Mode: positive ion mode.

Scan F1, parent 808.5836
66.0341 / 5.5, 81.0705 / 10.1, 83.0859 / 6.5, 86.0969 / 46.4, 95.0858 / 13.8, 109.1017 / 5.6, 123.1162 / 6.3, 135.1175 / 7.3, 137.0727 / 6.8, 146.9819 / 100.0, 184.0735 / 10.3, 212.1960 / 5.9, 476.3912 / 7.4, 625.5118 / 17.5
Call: Ion C44H84NNaO8P+, likely [M+Na]+ of C44H84NO8P; structure open. Likely class: Glycerophospholipids. Elutes at 6.2 min.
Peaks:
- 146.9819 C2H5NaO4P+
- 135.1175 C10H15+
- 123.1162 C9H15+
- 109.1017 C8H13+
- 95.0858 C7H11+
- 86.0969 C5H12N+
- 83.0859 C6H11+
- 81.0705 C6H9+
- 66.0341 C4H4N+

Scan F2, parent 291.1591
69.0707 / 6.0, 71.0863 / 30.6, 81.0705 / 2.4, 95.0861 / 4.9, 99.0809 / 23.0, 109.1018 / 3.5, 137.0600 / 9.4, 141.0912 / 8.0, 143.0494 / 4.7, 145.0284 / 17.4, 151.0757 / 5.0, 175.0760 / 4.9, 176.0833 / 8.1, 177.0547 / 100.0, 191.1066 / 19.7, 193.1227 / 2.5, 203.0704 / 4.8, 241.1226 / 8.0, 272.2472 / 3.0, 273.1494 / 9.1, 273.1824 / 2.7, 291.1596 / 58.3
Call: Tentatively 3-hydroxy-1-(4-hydroxy-3-methoxyphenyl)deca-1,3-dien-5-one, CCCCCC(=O)C=C(O)C=Cc1ccc(O)c(OC)c1 (C17H22O4, [M+H]+). Elutes at 5.2 min.
Chance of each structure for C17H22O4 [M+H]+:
- 0.52 3-hydroxy-1-(4-hydroxy-3-methoxyphenyl)deca-1,3-dien-5-one, CCCCCC(=O)C=C(O)C=Cc1ccc(O)c(OC)c1
- 0.04 CCCCCC(=O)C=C(O)C=Cc1ccc(O)c(CO)c1
- 0.44 none of these
Peaks:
- 291.1596 C17H23O4+ (precursor)
- 273.1494 C17H21O3+ (loss of H2O)
- 241.1226 C16H17O2+ (loss of CH6O2)
- 203.0704 C12H11O3+ (loss of C5H12O)
- 191.1066 C12H15O2+
- 177.0547 C10H9O3+
- 175.0760 C11H11O2+
- 151.0757 C9H11O2+
- 145.0284 C9H5O2+
- 143.0494 C10H7O+
- 141.0912 C8H13O2+
- 99.0809 C6H11O+
- 95.0861 C7H11+
- 71.0863 C5H11+
- 69.0707 C5H9+

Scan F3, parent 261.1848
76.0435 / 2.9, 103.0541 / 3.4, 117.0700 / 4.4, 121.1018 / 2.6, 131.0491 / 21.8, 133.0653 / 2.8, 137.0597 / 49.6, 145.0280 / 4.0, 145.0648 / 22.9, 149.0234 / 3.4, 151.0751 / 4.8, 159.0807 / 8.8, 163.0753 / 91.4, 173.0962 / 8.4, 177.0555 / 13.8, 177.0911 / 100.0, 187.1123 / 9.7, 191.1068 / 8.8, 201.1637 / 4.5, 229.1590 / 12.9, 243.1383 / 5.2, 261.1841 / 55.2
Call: [M+H-H2O]+ of C17H26O3; a weak lead is Paradol, CCCCCCCC(=O)CCc1ccc(O)c(OC)c1 or something close to it. Elutes at 3.7 min.
Chance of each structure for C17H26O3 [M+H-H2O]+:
- 0.37 Paradol, CCCCCCCC(=O)CCc1ccc(O)c(OC)c1
- 0.63 none of these
Peaks:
- 261.1841 C17H25O2+ (precursor)
- 229.1590 C16H21O+ (loss of CH4O)
- 201.1637 C15H21+ (loss of C2H4O2)
- 191.1068 C12H15O2+ (loss of C5H10)
- 187.1123 C13H15O+ (loss of C4H10O)
- 177.0911 C11H13O2+ (loss of C6H12)
- 173.0962 C12H13O+ (loss of C5H12O)
- 163.0753 C10H11O2+ (loss of C7H14)
- 159.0807 C11H11O+
- 151.0751 C9H11O2+
- 145.0648 C10H9O+
- 131.0491 C9H7O+
- 117.0700 C9H9+

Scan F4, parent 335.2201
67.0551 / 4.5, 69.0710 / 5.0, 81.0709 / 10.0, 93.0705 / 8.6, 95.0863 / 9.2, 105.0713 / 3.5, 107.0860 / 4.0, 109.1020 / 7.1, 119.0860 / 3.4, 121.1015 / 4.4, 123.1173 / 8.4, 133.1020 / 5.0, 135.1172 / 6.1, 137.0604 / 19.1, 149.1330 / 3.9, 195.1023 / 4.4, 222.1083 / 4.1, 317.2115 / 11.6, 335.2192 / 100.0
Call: Fragments with one fitting formula: 149.1330 C11H17+, 135.1172 C10H15+, 133.1020 C10H13+, 123.1173 C9H15+, 121.1015 C9H13+, 119.0860 C9H11+, 109.1020 C8H13+, 107.0860 C8H11+, 95.0863 C7H11+, 93.0705 C7H9+. Elutes at 4.8 min.

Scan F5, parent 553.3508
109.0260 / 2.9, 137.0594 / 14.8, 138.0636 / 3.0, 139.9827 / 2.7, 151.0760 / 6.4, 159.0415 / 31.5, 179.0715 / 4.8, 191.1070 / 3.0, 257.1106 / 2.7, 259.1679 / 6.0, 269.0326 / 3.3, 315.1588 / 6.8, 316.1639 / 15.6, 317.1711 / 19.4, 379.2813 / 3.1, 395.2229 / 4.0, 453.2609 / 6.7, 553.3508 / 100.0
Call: Best ion formula, uncertain: C32H50NaO6+. Elutes at 5.7 min.
Peaks:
- 553.3508 C32H50NaO6+ (precursor)
- 453.2609 C26H38NaO5+
- 379.2813 C21H40NaO4+
- 315.1588 C19H23O4+
- 259.1679 C15H24NaO2+
- 191.1070 C12H15O2+
- 179.0715 C10H11O3+
- 159.0415 C8H8NaO2+
- 151.0760 C9H11O2+
- 109.0260 C4H6NaO2+

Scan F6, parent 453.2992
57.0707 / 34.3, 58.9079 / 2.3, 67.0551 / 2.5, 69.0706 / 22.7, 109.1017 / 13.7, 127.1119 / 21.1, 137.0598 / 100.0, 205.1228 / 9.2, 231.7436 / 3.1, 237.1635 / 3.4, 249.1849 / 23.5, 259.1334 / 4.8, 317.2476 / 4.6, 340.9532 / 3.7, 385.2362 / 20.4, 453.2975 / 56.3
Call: Mass differences fit C5H8 to 385.2362. Fragments with one fitting formula: 127.1119 C8H15O+, 109.1017 C8H13+. Elutes at 6.3 min.

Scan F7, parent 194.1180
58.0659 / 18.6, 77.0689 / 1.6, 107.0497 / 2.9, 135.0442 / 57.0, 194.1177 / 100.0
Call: Tentatively (4-carboxyphenyl)methyl-trimethylazanium, C[N+](C)(C)Cc1ccc(C(=O)O)cc1 (C11H16NO2, [M]+). Elutes at 1.8 min.
Chance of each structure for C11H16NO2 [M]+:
- 0.58 (4-carboxyphenyl)methyl-trimethylazanium, C[N+](C)(C)Cc1ccc(C(=O)O)cc1
- 0.06 (3-carboxyphenyl)methyl-trimethylazanium, C[N+](C)(C)Cc1cccc(C(=O)O)c1
- 0.36 none of these
Peaks:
- 194.1177 C11H16NO2+ (precursor)
- 135.0442 C8H7O2+ (loss of C3H9N)
- 107.0497 C7H7O+ (loss of C4H9NO)
- 58.0659 C3H8N+

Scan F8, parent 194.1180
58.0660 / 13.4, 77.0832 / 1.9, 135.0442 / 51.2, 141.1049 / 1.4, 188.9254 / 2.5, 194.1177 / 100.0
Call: Ion C11H16NO2+, likely [M+H]+ of C11H15NO2; structure open. Elutes at 1.5 min.
Chance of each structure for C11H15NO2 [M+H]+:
- 0.12 1,3-Benzodioxolylbutanamine, CCC(N)Cc1ccc2c(c1)OCO2
- 0.04 3-[[ethyl(methyl)amino]methyl]benzoic acid, CCN(C)Cc1cccc(C(=O)O)c1
- 0.84 none of these
Peaks:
- 194.1177 C11H16NO2+ (precursor)
- 135.0442 C8H7O2+ (loss of C3H9N)
- 58.0660 C3H8N+

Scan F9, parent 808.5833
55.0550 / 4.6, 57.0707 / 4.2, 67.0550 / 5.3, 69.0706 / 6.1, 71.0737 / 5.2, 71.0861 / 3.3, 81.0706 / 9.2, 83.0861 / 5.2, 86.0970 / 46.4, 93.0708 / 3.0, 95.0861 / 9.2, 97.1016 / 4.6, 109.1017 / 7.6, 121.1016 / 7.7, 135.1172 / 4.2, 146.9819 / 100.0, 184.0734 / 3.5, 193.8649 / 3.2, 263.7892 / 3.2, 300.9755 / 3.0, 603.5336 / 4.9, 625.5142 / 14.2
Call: Ion C44H84NNaO8P+, likely [M+Na]+ of C44H84NO8P; structure open. Likely class: Glycerophospholipids. Elutes at 6.5 min.
Peaks:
- 146.9819 C2H5NaO4P+
- 135.1172 C10H15+
- 121.1016 C9H13+
- 109.1017 C8H13+
- 97.1016 C7H13+
- 95.0861 C7H11+
- 86.0970 C5H12N+
- 83.0861 C6H11+
- 81.0706 C6H9+
- 69.0706 C5H9+
- 67.0550 C5H7+
- 57.0707 C4H9+
- 55.0550 C4H7+

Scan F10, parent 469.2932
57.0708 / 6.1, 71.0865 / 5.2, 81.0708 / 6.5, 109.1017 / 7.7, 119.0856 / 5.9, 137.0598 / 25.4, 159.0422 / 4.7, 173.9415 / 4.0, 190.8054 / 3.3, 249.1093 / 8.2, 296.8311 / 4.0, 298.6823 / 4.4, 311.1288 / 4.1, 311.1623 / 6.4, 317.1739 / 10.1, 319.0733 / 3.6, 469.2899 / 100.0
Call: Fragments with one fitting formula: 119.0856 C9H11+, 109.1017 C8H13+. Elutes at 5.9 min.

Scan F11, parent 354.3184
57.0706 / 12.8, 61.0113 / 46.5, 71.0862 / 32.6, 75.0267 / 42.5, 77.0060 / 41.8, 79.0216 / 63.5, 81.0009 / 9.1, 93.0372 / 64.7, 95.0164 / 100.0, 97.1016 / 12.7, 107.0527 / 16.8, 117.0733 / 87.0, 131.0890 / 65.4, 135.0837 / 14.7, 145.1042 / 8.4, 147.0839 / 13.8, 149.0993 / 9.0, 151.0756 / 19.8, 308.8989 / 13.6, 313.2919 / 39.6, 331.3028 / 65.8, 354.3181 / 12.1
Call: Fragments with one fitting formula: 97.1016 C7H13+, 71.0862 C5H11+, 57.0706 C4H9+. Elutes at 6.3 min.

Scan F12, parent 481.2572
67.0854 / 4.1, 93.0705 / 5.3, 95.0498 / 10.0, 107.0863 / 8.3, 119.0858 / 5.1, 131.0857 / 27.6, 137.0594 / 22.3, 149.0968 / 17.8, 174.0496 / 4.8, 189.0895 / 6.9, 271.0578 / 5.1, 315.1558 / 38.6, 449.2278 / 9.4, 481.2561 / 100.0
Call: Fragments with one fitting formula: 149.0968 C10H13O+, 131.0857 C10H11+, 119.0858 C9H11+, 107.0863 C8H11+, 95.0498 C6H7O+, 93.0705 C7H9+. Elutes at 5.3 min.

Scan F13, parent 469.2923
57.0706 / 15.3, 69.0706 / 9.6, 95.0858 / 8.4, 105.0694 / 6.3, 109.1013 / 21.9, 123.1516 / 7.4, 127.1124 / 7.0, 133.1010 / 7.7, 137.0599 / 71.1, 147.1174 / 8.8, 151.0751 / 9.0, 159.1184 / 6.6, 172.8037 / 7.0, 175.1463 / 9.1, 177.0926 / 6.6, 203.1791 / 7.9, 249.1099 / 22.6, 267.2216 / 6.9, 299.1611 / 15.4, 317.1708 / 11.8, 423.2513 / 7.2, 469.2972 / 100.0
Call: Mass differences fit C2H6O to 423.2513. Fragments with one fitting formula: 147.1174 C11H15+, 133.1010 C10H13+, 127.1124 C8H15O+, 109.1013 C8H13+, 95.0858 C7H11+, 69.0706 C5H9+. Elutes at 5.7 min.

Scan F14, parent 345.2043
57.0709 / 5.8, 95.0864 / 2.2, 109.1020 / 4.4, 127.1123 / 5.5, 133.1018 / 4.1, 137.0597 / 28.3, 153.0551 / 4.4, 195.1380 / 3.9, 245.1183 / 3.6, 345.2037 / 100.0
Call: Ion C19H30NaO4+, likely [M+Na]+ of C19H30O4; structure open. Elutes at 5.2 min.
Chance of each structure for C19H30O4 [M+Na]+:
- 0.30 Rapanone, CCCCCCCCCCCCCC1=C(O)C(=O)C=C(O)C1=O
- 0.04 8-Gingerol, CCCCCCCC(O)CC(=O)CCc1ccc(O)c(OC)c1
- 0.66 none of these
Peaks:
- 345.2037 C19H30NaO4+ (precursor)
- 195.1380 C12H19O2+
- 153.0551 C8H9O3+
- 133.1018 C10H13+
- 127.1123 C8H15O+
- 109.1020 C8H13+
- 95.0864 C7H11+
- 57.0709 C4H9+

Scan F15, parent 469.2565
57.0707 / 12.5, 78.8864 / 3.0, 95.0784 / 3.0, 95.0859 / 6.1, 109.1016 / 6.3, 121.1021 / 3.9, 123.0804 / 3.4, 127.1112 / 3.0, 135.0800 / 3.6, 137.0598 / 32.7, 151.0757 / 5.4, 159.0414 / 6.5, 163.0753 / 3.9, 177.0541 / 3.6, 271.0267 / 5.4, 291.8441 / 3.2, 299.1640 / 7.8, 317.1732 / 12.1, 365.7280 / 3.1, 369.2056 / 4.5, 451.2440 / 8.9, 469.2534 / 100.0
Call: Fragments with one fitting formula: 123.0804 C8H11O+, 109.1016 C8H13+, 95.0859 C7H11+. Elutes at 5.6 min.

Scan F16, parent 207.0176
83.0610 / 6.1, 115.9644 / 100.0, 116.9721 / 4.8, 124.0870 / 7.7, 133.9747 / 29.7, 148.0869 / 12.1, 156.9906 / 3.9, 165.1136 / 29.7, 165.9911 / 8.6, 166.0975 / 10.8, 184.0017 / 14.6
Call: Fragments with one fitting formula: 83.0610 C4H7N2+. Elutes at 6.1 min.

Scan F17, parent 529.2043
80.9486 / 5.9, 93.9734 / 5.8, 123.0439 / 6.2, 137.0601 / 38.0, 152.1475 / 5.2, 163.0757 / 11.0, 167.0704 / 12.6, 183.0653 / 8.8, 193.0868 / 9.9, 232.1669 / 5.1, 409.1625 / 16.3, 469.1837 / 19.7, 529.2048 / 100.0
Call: Best ion formula, uncertain: C26H34NaO10+. Elutes at 3.8 min.
Peaks:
- 529.2048 C26H34NaO10+ (precursor)
- 469.1837 C24H30NaO8+ (loss of C2H4O2)
- 409.1625 C22H26NaO6+
- 193.0868 C11H13O3+
- 183.0653 C9H11O4+
- 167.0704 C9H11O3+
- 163.0757 C10H11O2+
- 123.0439 C7H7O2+

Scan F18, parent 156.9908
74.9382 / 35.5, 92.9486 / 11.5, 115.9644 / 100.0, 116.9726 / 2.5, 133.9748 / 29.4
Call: Likely inorganic or metal-containing ion. Elutes at 6.4 min.

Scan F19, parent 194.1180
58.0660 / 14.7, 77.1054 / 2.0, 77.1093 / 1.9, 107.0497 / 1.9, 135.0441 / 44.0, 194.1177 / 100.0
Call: Tentatively (4-carboxyphenyl)methyl-trimethylazanium, C[N+](C)(C)Cc1ccc(C(=O)O)cc1 (C11H16NO2, [M]+). Elutes at 0.5 min.
Chance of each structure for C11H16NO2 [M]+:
- 0.58 (4-carboxyphenyl)methyl-trimethylazanium, C[N+](C)(C)Cc1ccc(C(=O)O)cc1
- 0.06 (3-carboxyphenyl)methyl-trimethylazanium, C[N+](C)(C)Cc1cccc(C(=O)O)c1
- 0.36 none of these
Peaks:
- 194.1177 C11H16NO2+ (precursor)
- 135.0441 C8H7O2+ (loss of C3H9N)
- 107.0497 C7H7O+ (loss of C4H9NO)
- 58.0660 C3H8N+

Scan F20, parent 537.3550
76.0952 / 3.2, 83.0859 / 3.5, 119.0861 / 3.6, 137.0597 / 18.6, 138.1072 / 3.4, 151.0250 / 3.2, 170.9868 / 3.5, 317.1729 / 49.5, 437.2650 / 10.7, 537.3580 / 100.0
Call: Fragments with one fitting formula: 119.0861 C9H11+, 83.0859 C6H11+. Elutes at 5.9 min.

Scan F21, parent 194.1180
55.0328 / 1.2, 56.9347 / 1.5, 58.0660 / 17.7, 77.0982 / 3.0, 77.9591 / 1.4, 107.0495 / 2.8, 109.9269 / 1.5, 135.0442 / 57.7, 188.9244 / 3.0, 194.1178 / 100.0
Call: Tentatively (4-carboxyphenyl)methyl-trimethylazanium, C[N+](C)(C)Cc1ccc(C(=O)O)cc1 (C11H16NO2, [M]+). Elutes at 1.0 min.
Chance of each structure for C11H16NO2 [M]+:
- 0.57 (4-carboxyphenyl)methyl-trimethylazanium, C[N+](C)(C)Cc1ccc(C(=O)O)cc1
- 0.06 (3-carboxyphenyl)methyl-trimethylazanium, C[N+](C)(C)Cc1cccc(C(=O)O)c1
- 0.37 none of these
Peaks:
- 194.1178 C11H16NO2+ (precursor)
- 135.0442 C8H7O2+ (loss of C3H9N)
- 107.0495 C7H7O+ (loss of C4H9NO)
- 58.0660 C3H8N+

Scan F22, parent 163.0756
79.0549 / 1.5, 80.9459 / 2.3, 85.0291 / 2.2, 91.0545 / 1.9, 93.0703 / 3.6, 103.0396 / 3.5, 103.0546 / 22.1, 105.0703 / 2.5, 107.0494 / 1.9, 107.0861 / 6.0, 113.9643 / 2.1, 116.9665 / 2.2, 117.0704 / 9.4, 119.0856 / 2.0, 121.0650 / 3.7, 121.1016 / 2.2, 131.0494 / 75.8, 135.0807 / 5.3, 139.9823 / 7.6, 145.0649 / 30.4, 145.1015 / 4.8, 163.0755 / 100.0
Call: Ion C10H11O2+, likely [M+H]+ of C10H10O2; structure open. Elutes at 2.8 min.
Peaks:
- 163.0755 C10H11O2+ (precursor)
- 145.0649 C10H9O+ (loss of H2O)
- 135.0807 C9H11O+ (loss of CO)
- 131.0494 C9H7O+ (loss of CH4O)
- 121.0650 C8H9O+ (loss of C2H2O)
- 117.0704 C9H9+ (loss of CH2O2)
- 107.0861 C8H11+ (loss of C2O2)
- 103.0546 C8H7+ (loss of C2H4O2)
- 93.0703 C7H9+ (loss of C3H2O2)

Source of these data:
Organism listed for the study: Homo sapiens
Mass spectrometer: Q Exactive
Extract: methanol-water (1:1)
Method: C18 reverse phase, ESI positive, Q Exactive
Material: food: ginger
Project: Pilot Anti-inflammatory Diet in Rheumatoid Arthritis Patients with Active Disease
